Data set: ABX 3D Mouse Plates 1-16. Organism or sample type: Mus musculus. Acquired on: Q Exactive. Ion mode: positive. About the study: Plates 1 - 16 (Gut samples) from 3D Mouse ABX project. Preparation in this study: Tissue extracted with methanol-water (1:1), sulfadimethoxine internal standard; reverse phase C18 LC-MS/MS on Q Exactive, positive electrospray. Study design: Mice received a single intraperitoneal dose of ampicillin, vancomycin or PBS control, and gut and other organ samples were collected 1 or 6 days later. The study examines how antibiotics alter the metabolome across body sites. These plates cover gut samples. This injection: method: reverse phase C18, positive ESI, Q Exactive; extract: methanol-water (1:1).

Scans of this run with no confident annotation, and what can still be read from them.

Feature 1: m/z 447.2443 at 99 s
70.0656 132 C4H8N+
72.0811 569 C4H10N+
74.0604 118 C3H8NO+
84.0810 51 C5H10N+
86.0966 999 C5H12N+
87.0555 44 C3H7N2O+
129.1024 102
141.1026 43 C7H13N2O+
148.0608 105 C5H10NO4+
159.1138 91 C7H15N2O2+
173.1287 227 C8H17N2O2+
183.1129 107 C9H15N2O2+
187.1082 174 C8H15N2O3+
199.1801 44 C11H23N2O+
201.1243 206 C9H17N2O3+
219.1346 115 C9H19N2O4+
228.1349 47 C10H18N3O3+
229.1190 107 C10H17N2O4+
Call: Ion C19H35N4O8+, likely [M+H]+ of C19H34N4O8; structure open. This scan alone may not settle the call.
Candidates for C19H34N4O8 [M+H]+, with the chance of each: CCC(C)C(N)C(=O)NC(C(=O)NC(C(=O)NC(CC(=O)O)C(=O)O)C(C)C)C(C)O (in silico), p=0.11 | other, p=0.89

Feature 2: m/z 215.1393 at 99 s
56.0501 84 C3H6N+
69.0702 63 C5H9+
70.0291 68 C3H4NO+
70.0655 999 C4H8N+
72.0811 349 C4H10N+
74.0605 504 C3H8NO+
84.0446 178 C4H6NO+
84.0813 70 C5H10N+
86.0967 909 C5H12N+
101.0713 318 C4H9N2O+
127.0867 67 C6H11N2O+ (C4H8O2 lost)
142.1230 215 C8H16NO+ (C2H3NO2 lost)
143.1177 82 C7H15N2O+ (C3H4O2 lost)
157.0266 183
169.0769 49
187.1087 83 C8H15N2O3+ (C2H4 lost)
187.1445 699 C9H19N2O2+ (CO lost)
215.1399 226 C10H19N2O3+ precursor
Call: Ion C10H19N2O3+, likely [M+H]+ of C10H18N2O3; structure open.
Candidates for C10H18N2O3 [M+H]+, with the chance of each: CC(C)CC1NC(=O)C(C(C)O)NC1=O, p=0.12 | 3-butan-2-yl-6-(1-hydroxyethyl)piperazine-2,5-dione, CCC(C)C1NC(=O)C(C(C)O)NC1=O (in silico), p=0.05 | other, p=0.83

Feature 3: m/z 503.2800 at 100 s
70.0655 508 C4H8N+
72.0811 555 C4H10N+
84.0446 280 C4H6NO+
84.0811 78 C5H10N+
86.0966 999 C5H12N+
101.0711 509 C4H9N2O+
110.0715 89 C5H8N3+
129.1025 324
157.0973 108 C7H13N2O2+
168.0771 190 C7H10N3O2+
186.0881 68 C7H12N3O3+
187.1077 64 C8H15N2O3+
196.1449 69 C10H18N3O+
203.1031 91 C8H15N2O4+
258.1089 72 C10H16N3O5+
268.1302 72 C12H18N3O4+
285.1563 344 C12H21N4O4+
485.2681 69
Call: Ion formula probably C21H39N6O8+. This scan alone may not settle the call.
Candidates for C21H38N6O8 [M+H]+, with the chance of each: CC(NC(=O)C(N)CCC(N)=O)C(=O)NC(C(=O)NC(CO)C(=O)NC(C(=O)O)C(C)C)C(C)C (in silico), p=0.14 | other, p=0.86

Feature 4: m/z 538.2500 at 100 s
72.0811 115 C4H10N+
84.0446 249 C4H6NO+
86.0967 538 C5H12N+
102.0551 460 C4H8NO2+
131.1179 81 C6H15N2O+
136.0759 999 C8H10NO+
171.1134 72 C8H15N2O2+
183.1133 358 C9H15N2O2+
200.1395 144 C9H18N3O2+
227.0657 71
229.1192 135 C10H17N2O4+
239.1017 86
253.0636 67
265.1182 153 C13H17N2O4+
293.1138 264 C14H17N2O5+
296.2021 66 C20H26NO+
359.3501 69
505.6518 66
Call: Ion formula probably C24H36N5O9+.

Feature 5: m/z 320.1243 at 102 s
70.0656 191 C4H8N+
72.0811 86 C4H10N+
86.0967 109 C5H12N+
88.0396 128 C3H6NO2+
110.0715 76 C5H8N3+
130.0653 237 C9H8N+
132.0810 103 C9H10N+
143.0454 145 C5H7N2O3+
146.0605 155 C9H8NO+
159.0921 91 C10H11N2+
187.0873 53 C11H11N2O+
188.0709 999 C11H10NO2+
205.0976 235 C11H13N2O2+
243.0767 86 C13H11N2O3+ (C2H7NO2 lost)
274.1189 120 C14H16N3O3+ (CH2O2 lost)
285.0876 109 C15H13N2O4+ (H2O + NH3 lost)
302.1136 58 C15H16N3O4+ (H2O lost)
320.1243 103 C15H18N3O5+ precursor
Call: [M+H]+ of C15H17N3O5; probably aspartyltryptophan, NC(CC(=O)O)C(=O)NC(Cc1c[nH]c2ccccc12)C(=O)O or a near isomer. Likely class: Carboxylic acids and derivatives.
Candidates for C15H17N3O5 [M+H]+, with the chance of each: aspartyltryptophan, NC(CC(=O)O)C(=O)NC(Cc1c[nH]c2ccccc12)C(=O)O, p=0.72 | NC(CC(=O)NC(Cc1c[nH]c2ccccc12)C(=O)O)C(=O)O, p=0.03 | other, p=0.25

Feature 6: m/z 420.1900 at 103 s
56.0501 68 C3H6N+
60.0450 85 C2H6NO+
70.0656 311 C4H8N+
72.0811 400 C4H10N+
74.0604 269 C3H8NO+
84.0810 82 C5H10N+
86.0966 357 C5H12N+
110.0716 114 C5H8N3+
129.1022 95
132.0813 77 C9H10N+
159.0918 999 C10H11N2+
170.0604 90 C11H8NO+
173.1292 321 C8H17N2O2+
201.1234 194 C9H17N2O3+
219.1343 343 C9H19N2O4+
244.1092 72 C13H19KNO+
245.0921 320 C11H16KN3O+•
262.1198 90
Call: Ion formula probably C19H31KN3O5+. Another ion of the same compound would help confirm this.

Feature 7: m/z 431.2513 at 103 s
70.0655 245 C4H8N+
72.0812 190 C4H10N+
84.0812 54 C5H10N+
86.0966 999 C5H12N+
87.1002 42
110.0716 42 C5H8N3+
129.1027 63
143.1182 52 C7H15N2O+
171.1129 35
187.1445 40 C9H19N2O2+
199.1808 224 C11H23N2O+
201.0879 38
201.1243 42 C9H17N2O3+
202.0827 38
227.1761 49 C12H23N2O2+
229.1552 109 C11H21N2O3+
261.1456 36
Call: [M+H]+ of C19H34N4O7; a weak lead is CCC(C)C(N)C(=O)NC(C)C(=O)NC(C(=O)NC(CCC(=O)O)C(=O)O)C(C)C or something close to it.

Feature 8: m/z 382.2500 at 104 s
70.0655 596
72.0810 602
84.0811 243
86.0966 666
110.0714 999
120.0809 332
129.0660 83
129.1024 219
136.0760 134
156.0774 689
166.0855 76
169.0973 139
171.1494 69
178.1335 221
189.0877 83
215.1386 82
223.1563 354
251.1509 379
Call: Small ions: 171.1494 C9H19N2O+, 169.0973 C8H13N2O2+, 136.0760 C8H10NO+, 129.0660 C5H9N2O2+, 120.0809 C8H10N+, 110.0714 C5H8N3+, 86.0966 C5H12N+, 84.0811 C5H10N+, 72.0810 C4H10N+, 70.0655 C4H8N+. Candidate ion formulas, none certain: C23H32N3O2+ (81% of fragment height).

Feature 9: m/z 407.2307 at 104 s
70.0656 283 C4H8N+
72.0811 234 C4H10N+
84.0446 233 C4H6NO+
84.0810 290 C5H10N+
86.0966 890 C5H12N+
101.0712 70 C4H9N2O+
102.0552 52 C4H8NO2+
110.0714 477 C5H8N3+
120.0809 727 C8H10N+
129.1024 169
130.0500 511 C5H8NO3+
130.0867 61 C6H12NO2+
147.0767 999 C5H11N2O3+
147.1127 62 C6H15N2O2+
223.1568 70
233.1655 358 C14H21N2O+
251.1515 44 C12H19N4O2+
294.1459 201 C14H20N3O4+
Call: [M+H]+ of C20H30N4O5; a weak lead is Leu-Phe-Gln, CC(C)CC(N)C(=O)NC(Cc1ccccc1)C(=O)NC(CCC(N)=O)C(=O)O or something close to it. Likely class: Polypeptides.
Candidates for C20H30N4O5 [M+H]+, with the chance of each: Leu-Phe-Gln, CC(C)CC(N)C(=O)NC(Cc1ccccc1)C(=O)NC(CCC(N)=O)C(=O)O, p=0.21 | Ile-Phe-Gln, CCC(C)C(N)C(=O)NC(Cc1ccccc1)C(=O)NC(CCC(N)=O)C(=O)O, p=0.18 | other, p=0.61

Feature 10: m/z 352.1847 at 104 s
70.0656 213 C4H8N+
72.0812 282 C4H10N+
84.0446 51 C4H6NO+
84.0811 130 C5H10N+
86.0967 428 C5H12N+
102.0552 35
110.0714 224 C5H8N3+
120.0810 55 C8H10N+
129.1024 60
136.0763 124 C8H10NO+
147.1130 62 C6H15N2O2+
156.0772 112 C6H10N3O2+
159.0763 33
170.8323 31
251.1370 146 C11H20N2NaO3+
308.1581 999 C13H23N3NaO4+ (C2H4O lost)
309.1613 61
352.1849 377 C15H27N3NaO5+ precursor
Call: Ion formula probably C15H27N3NaO5+.

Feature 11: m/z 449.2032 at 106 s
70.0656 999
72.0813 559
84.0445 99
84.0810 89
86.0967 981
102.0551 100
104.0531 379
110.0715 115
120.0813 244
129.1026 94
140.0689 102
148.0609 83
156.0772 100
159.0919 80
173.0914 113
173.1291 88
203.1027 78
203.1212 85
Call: Small ions: 173.1291 C8H17N2O2+, 159.0919 C10H11N2+, 156.0772 C6H10N3O2+, 148.0609 C5H10NO4+, 120.0813 C8H10N+, 110.0715 C5H8N3+, 102.0551 C4H8NO2+, 86.0967 C5H12N+, 84.0810 C5H10N+, 84.0445 C4H6NO+, 72.0813 C4H10N+, 70.0656 C4H8N+.

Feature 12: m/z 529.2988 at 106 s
70.0655 999 C4H8N+
72.0811 272 C4H10N+
80.9614 43
86.0965 330 C5H12N+
110.0713 203 C5H8N3+
159.9391 49
171.1130 115 C8H15N2O2+
187.1082 298 C8H15N2O3+
199.1083 205 C9H15N2O3+
218.8179 61
219.1350 51
229.1552 69 C11H21N2O3+
298.1765 61 C14H24N3O4+
316.1876 385 C14H26N3O5+
433.2111 55
Call: Ion formula probably C23H41N6O8+.

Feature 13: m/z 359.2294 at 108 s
70.0655 705 C4H8N+
72.0811 458 C4H10N+
84.0447 176 C4H6NO+
84.0809 104 C5H10N+
86.0966 999 C5H12N+
118.0862 232 C5H12NO2+
129.0661 102 C5H9N2O2+
129.1025 156
132.1020 414 C6H14NO2+
182.1292 484 C9H16N3O+
183.1132 403 C9H15N2O2+
197.1288 209 C10H17N2O2+
199.1078 182 C9H15N2O3+
200.1395 226 C9H18N3O2+
210.1243 182 C10H16N3O2+
215.1395 185 C10H19N2O3+
227.1027 157 C10H15N2O4+
341.2184 166 C16H29N4O4+ (H2O lost)
Call: [M+H]+ of C16H30N4O5; a weak lead is Gln-Val-Leu, CC(C)CC(NC(=O)C(NC(=O)C(N)CCC(N)=O)C(C)C)C(=O)O or something close to it.
Candidates for C16H30N4O5 [M+H]+, with the chance of each: Gln-Val-Leu, CC(C)CC(NC(=O)C(NC(=O)C(N)CCC(N)=O)C(C)C)C(=O)O, p=0.17 | Gln-Val-Ile, CCC(C)C(NC(=O)C(NC(=O)C(N)CCC(N)=O)C(C)C)C(=O)O, p=0.10 | Gln-Leu-Val, CC(C)CC(NC(=O)C(N)CCC(N)=O)C(=O)NC(C(=O)O)C(C)C, p=0.05 | other, p=0.68

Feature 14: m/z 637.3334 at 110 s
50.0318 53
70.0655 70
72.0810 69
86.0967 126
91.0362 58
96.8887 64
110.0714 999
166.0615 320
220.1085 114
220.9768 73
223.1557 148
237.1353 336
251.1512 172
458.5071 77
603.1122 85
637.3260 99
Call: Small ions: 110.0714 C5H8N3+, 86.0967 C5H12N+, 72.0810 C4H10N+, 70.0655 C4H8N+.

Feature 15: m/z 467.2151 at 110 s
70.0655 425 C4H8N+
72.0813 559 C4H10N+
74.0603 339 C3H8NO+
84.0446 180 C4H6NO+
86.0966 374 C5H12N+
102.0550 322 C4H8NO2+
110.0716 346 C5H8N3+
120.0809 782 C8H10N+
136.0759 999 C8H10NO+
166.0867 285 C9H12NO2+
173.0928 213 C7H13N2O3+
201.0874 209 C8H13N2O4+
203.1027 209 C8H15N2O4+
219.1503 302 C13H19N2O+
221.1139 218 C8H17N2O5+
247.1443 89 C14H19N2O2+
249.1226 74 C13H17N2O3+
267.1350 296 C13H19N2O4+
Call: Ion formula probably C21H31N4O8+.

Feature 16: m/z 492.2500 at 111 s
70.0655 363 C4H8N+
72.0812 201 C4H10N+
74.0605 60 C3H8NO+
86.0966 999 C5H12N+
102.0554 69 C4H8NO2+
104.0530 373 C4H10NS+
110.0715 99 C5H8N3+
113.0710 313 C5H9N2O+
120.0808 64 C8H10N+
159.0923 192 C10H11N2+
161.0745 205 C6H13N2OS+
187.1442 172 C9H19N2O2+
189.0689 189 C7H13N2O2S+
197.1290 116 C10H17N2O2+
215.1394 62 C10H19N2O3+
217.1376 108 C10H21N2OS+
231.0970 78 C9H15N2O5+
254.1509 94 C12H20N3O3+
Call: Ion formula probably C20H38N5O7S+.

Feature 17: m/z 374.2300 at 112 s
70.0656 73 C4H8N+
72.0811 77 C4H10N+
84.0447 35
84.0810 117 C5H10N+
86.0966 999 C5H12N+
87.0998 34
110.0714 32
129.1025 112
130.0867 39
143.1178 48 C7H15N2O+
147.1132 39
148.0606 86 C5H10NO4+
199.1806 319 C11H23N2O+
227.1758 113 C12H23N2O2+
261.1445 53 C11H21N2O5+
Call: [M+H]+ of C17H31N3O6; a weak lead is Ile-Ile-Glu, CCC(C)C(N)C(=O)NC(C(=O)NC(CCC(=O)O)C(=O)O)C(C)CC or something close to it.
Candidates for C17H31N3O6 [M+H]+, with the chance of each: Ile-Ile-Glu, CCC(C)C(N)C(=O)NC(C(=O)NC(CCC(=O)O)C(=O)O)C(C)CC, p=0.16 | Leu-Leu-Glu, CC(C)CC(N)C(=O)NC(CC(C)C)C(=O)NC(CCC(=O)O)C(=O)O, p=0.10 | Ile-Leu-Glu, CCC(C)C(N)C(=O)NC(CC(C)C)C(=O)NC(CCC(=O)O)C(=O)O, p=0.07 | Leu-Ile-Glu, CCC(C)C(NC(=O)C(N)CC(C)C)C(=O)NC(CCC(=O)O)C(=O)O, p=0.05 | other, p=0.62

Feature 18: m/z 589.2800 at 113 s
70.0656 568 C4H8N+
72.0811 641 C4H10N+
86.0967 999 C5H12N+
87.0556 76 C3H7N2O+
129.1023 68
130.0501 81 C5H8NO3+
147.0764 275 C5H11N2O3+
169.0983 92 C8H13N2O2+
187.1082 247 C8H15N2O3+
187.1447 70 C9H19N2O2+
201.1243 121 C9H17N2O3+
215.1042 96 C10H11N6+
215.1401 72 C10H19N2O3+
227.9577 62
229.1170 80
244.1296 410 C10H18N3O4+
245.1337 75
551.5815 70
Call: Ion formula probably C24H41N6O11+. This scan alone may not settle the call.

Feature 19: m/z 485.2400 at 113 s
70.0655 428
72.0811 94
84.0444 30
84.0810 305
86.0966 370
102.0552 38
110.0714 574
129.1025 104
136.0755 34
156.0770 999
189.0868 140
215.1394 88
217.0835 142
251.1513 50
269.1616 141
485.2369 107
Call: Small ions: 156.0770 C6H10N3O2+, 110.0714 C5H8N3+, 86.0966 C5H12N+, 84.0810 C5H10N+, 72.0811 C4H10N+, 70.0655 C4H8N+. Candidate ion formulas, none certain: C25H33N4O6+ (95% of fragment height).

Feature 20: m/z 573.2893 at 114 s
70.0655 999 C4H8N+
72.0813 141 C4H10N+
74.0606 61 C3H8NO+
84.0809 49 C5H10N+
86.0965 489 C5H12N+
101.0716 61 C4H9N2O+
110.0719 73 C5H8N3+
129.1026 136
133.0611 44 C4H9N2O3+
157.1331 48 C8H17N2O+
173.0925 570 C7H13N2O3+
183.1497 71 C10H19N2O+
187.1081 84 C8H15N2O3+
189.0876 44 C7H13N2O4+
212.1030 44 C9H14N3O3+
217.0825 618 C8H13N2O5+
231.0985 65
288.1198 480 C11H18N3O6+
Call: Ion formula probably C24H41N6O10+.

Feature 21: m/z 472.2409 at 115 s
70.0655 999 C4H8N+
72.0812 277 C4H10N+
84.0447 74 C4H6NO+
84.0811 160 C5H10N+
86.0966 413 C5H12N+
87.0554 125 C3H7N2O+
110.0716 371 C5H8N3+
120.0807 56 C8H10N+
129.1026 211
143.1181 119 C7H15N2O+
156.0772 380 C6H10N3O2+
171.1131 58 C8H15N2O2+
187.1081 177 C8H15N2O3+
203.1025 134 C8H15N2O4+
215.1402 70 C10H19N2O3+
217.1188 172 C9H17N2O4+
228.1353 116 C10H18N3O3+
229.1554 155 C11H21N2O3+
Call: Ion C20H34N5O8+, likely [M+H]+ of C20H33N5O8; structure open.
Candidates for C20H33N5O8 [M+H]+, with the chance of each: CC(=O)NC(C(=O)NC(CC(N)=O)C(=O)N1CCCC1C(=O)NC(C(=O)O)C(C)O)C(C)C (in silico), p=0.13 | other, p=0.87

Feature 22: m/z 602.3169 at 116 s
70.0655 927 C4H8N+
72.0812 522 C4H10N+
86.0966 563 C5H12N+
102.0553 237 C4H8NO2+
115.0505 387 C4H7N2O2+
127.0868 164 C6H11N2O+
155.0816 203 C7H11N2O2+
157.0974 362 C7H13N2O2+
157.1337 199 C8H17N2O+
185.1289 193 C9H17N2O2+
187.0715 372 C7H11N2O4+
201.0873 459 C8H13N2O4+
214.1193 244 C9H16N3O3+
229.1552 999 C11H21N2O3+
244.0929 367 C9H14N3O5+
258.1085 312 C10H16N3O5+
315.1303 452
414.1966 206
Call: Ion C25H44N7O10+, likely [M+H]+ of C25H43N7O10; structure open. This scan alone may not settle the call.

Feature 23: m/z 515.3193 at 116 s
70.0656 195 C4H8N+
72.0812 999 C4H10N+
86.0967 79 C5H12N+
110.0714 62 C5H8N3+
129.1023 138
157.0977 77 C7H13N2O2+
171.1137 60 C8H15N2O2+
171.1493 334 C9H19N2O+
183.1134 60 C9H15N2O2+
187.1083 55 C8H15N2O3+
189.1236 68 C8H17N2O3+
199.1445 214 C10H19N2O2+
228.1349 249 C10H18N3O3+
229.1549 50 C11H21N2O3+
270.1815 60 C13H24N3O3+
299.2075 91 C14H27N4O3+
327.2029 201 C15H27N4O4+
398.2775 59 C19H36N5O4+
Call: Ion C23H43N6O7+, likely [M+H]+ of C23H42N6O7; structure open. Likely class: Carboxylic acids and derivatives.
Candidates for C23H42N6O7 [M+H]+, with the chance of each: CC(NC(=O)C(NC(=O)C(C)NC(=O)CNC(=O)C(NC(=O)C(N)C(C)C)C(C)C)C(C)C)C(=O)O (in silico), p=0.13 | other, p=0.87

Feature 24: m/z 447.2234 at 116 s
70.0655 642 C4H8N+
72.0811 610 C4H10N+
74.0604 123 C3H8NO+
84.0812 114 C5H10N+
86.0966 906 C5H12N+
102.0551 100 C4H8NO2+
116.0708 346 C5H10NO2+
132.1020 111 C6H14NO2+
136.0759 476 C8H10NO+
141.1024 556 C7H13N2O+
169.0974 999 C8H13N2O2+
173.1288 222 C8H17N2O2+
199.1806 131 C11H23N2O+
201.1236 260 C9H17N2O3+
203.1030 104 C8H15N2O4+
221.1137 101 C8H17N2O5+
279.1338 247 C14H19N2O4+
332.1600 230 C17H22N3O4+
Call: Ion C22H31N4O6+, likely [M+H]+ of C22H30N4O6; structure open.
Candidates for C22H30N4O6 [M+H]+, with the chance of each: CC(NC(=O)C1CCCN1)C(=O)NC(Cc1ccc(O)cc1)C(=O)N1CCCC1C(=O)O (in silico), p=0.08 | CC(N)C(=O)N1CCCC1C(=O)NC(Cc1ccc(O)cc1)C(=O)N1CCCC1C(=O)O (in silico), p=0.07 | other, p=0.85

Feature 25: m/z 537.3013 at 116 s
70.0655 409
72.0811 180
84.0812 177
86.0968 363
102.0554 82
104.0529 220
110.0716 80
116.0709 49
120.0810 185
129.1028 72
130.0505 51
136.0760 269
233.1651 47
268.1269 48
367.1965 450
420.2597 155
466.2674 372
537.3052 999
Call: Small ions: 136.0760 C8H10NO+, 130.0505 C5H8NO3+, 120.0810 C8H10N+, 116.0709 C5H10NO2+, 110.0716 C5H8N3+, 102.0554 C4H8NO2+, 86.0968 C5H12N+, 84.0812 C5H10N+, 72.0811 C4H10N+, 70.0655 C4H8N+.
